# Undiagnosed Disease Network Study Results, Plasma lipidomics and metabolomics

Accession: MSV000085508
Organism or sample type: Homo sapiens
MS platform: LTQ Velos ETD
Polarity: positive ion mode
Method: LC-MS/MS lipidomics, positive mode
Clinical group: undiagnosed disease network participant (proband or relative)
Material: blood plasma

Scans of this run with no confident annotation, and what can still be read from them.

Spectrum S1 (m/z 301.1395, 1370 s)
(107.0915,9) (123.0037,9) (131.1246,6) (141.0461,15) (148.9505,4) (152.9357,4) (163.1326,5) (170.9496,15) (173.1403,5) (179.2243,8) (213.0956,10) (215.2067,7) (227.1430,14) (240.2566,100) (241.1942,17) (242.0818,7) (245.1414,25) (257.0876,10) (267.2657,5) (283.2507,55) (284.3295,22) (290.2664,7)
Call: Tentative composition C16H22NaO4+. A better scan would help confirm this.

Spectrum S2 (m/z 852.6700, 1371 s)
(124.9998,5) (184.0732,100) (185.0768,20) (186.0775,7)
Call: Tentatively the lipid PC O-42:5 (C50H92NO7P, [M+H]+). What was isolated is the M+2 isotope of that ion. Confidence 0.52.

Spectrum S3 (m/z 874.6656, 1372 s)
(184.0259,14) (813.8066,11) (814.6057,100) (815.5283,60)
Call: Tentative composition C52H93NO7P+. A better scan would help confirm this.

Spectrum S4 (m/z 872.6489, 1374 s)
(97.1009,8) [C7H13+] (111.1167,6) [C8H15+] (146.9818,50) [C2H5NaO4P+] (667.6028,25) [C45H79O3+] (689.5839,86) (813.5765,100) [C47H83NaO7P+] (872.6484,7) [C50H92NNaO7P+ precursor]
Call: C50H92NNaO7P+; most likely C50H92NO7P as [M+Na]+. No structure assigned. Class: Glycerophospholipids. Confidence 0.97.

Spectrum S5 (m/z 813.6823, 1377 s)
(184.0390,100) [C11H6NO2+] (689.5400,12) (795.6495,22) [C47H90NO6P+•]
Call: Tentatively the lipid SM 42:2;O2 (C47H93N2O6P, [M+H]+). A better scan would help confirm this. Confidence 0.68.

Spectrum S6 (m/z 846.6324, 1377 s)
(146.9817,38) [C2H5NaO4P+] (184.0731,13) (641.5866,24) [C43H77O3+] (663.5681,66) (787.5602,100) [C45H81NaO7P+] (846.6341,8) [C48H90NNaO7P+ precursor]
Call: Tentative composition C48H90NNaO7P+. This ion alone may not settle the call. Confidence 0.69.

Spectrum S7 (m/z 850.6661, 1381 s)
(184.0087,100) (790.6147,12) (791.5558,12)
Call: Ion formula C50H93NO7P+; adduct and structure open. A better scan would help confirm this.

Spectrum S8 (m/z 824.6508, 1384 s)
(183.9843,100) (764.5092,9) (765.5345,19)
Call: Tentative composition C48H91NO7P+. A better scan would help confirm this. Some main peaks are unassigned, so the spectrum may be mixed.

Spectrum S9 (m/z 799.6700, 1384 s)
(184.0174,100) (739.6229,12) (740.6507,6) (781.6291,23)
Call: Tentative composition C46H92N2O6P+. A better scan would help confirm this.

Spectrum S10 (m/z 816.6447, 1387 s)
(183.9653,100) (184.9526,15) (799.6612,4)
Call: Tentative composition C46H91NO8P+.

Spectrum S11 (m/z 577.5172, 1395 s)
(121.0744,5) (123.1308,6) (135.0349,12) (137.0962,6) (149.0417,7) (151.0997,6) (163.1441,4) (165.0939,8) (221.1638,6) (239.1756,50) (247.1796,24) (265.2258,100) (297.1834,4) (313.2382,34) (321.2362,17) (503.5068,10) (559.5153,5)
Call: Ion formula C37H69O4+; adduct and structure open. A better scan would help confirm this. Some main peaks are unassigned, so the spectrum may be mixed.

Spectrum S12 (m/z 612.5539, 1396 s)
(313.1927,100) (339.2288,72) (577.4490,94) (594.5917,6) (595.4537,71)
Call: Ion formula C37H74NO5+; adduct and structure open. A better scan would help confirm this. Some main peaks are unassigned, so the spectrum may be mixed.

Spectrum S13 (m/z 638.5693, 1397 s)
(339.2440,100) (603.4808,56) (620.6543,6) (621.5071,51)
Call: Tentative composition C39H76NO5+. A better scan would help confirm this. Some main peaks are unassigned, so the spectrum may be mixed.

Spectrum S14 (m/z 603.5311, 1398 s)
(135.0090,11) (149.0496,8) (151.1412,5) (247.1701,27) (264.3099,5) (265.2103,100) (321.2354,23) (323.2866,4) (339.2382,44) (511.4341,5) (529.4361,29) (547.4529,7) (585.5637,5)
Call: Ion formula C39H71O4+; adduct and structure open. A better scan would help confirm this. Some main peaks are unassigned, so the spectrum may be mixed.

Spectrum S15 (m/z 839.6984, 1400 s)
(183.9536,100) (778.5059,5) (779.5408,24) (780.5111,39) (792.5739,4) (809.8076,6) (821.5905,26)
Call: Tentative composition C49H96N2O6P+. A better scan would help confirm this. Some main peaks are unassigned, so the spectrum may be mixed.

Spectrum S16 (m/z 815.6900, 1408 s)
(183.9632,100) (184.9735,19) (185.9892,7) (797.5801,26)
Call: Tentative composition C47H94N2O6P+. What was isolated is the M+2 isotope of that ion.

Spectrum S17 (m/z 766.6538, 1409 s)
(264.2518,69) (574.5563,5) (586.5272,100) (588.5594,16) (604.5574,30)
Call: Ion formula C46H88NO7+; adduct and structure open. A better scan would help confirm this.

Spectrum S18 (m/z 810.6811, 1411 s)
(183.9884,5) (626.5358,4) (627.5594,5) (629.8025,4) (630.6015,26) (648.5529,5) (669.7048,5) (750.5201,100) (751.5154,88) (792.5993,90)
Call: Tentative composition C48H92NO8+. A better scan would help confirm this. Some main peaks are unassigned, so the spectrum may be mixed.

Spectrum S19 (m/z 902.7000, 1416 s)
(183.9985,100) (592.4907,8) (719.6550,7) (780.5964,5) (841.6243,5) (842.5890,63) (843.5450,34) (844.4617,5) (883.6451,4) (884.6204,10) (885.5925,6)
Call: Tentative composition C54H97NO7P+. A better scan would help confirm this.
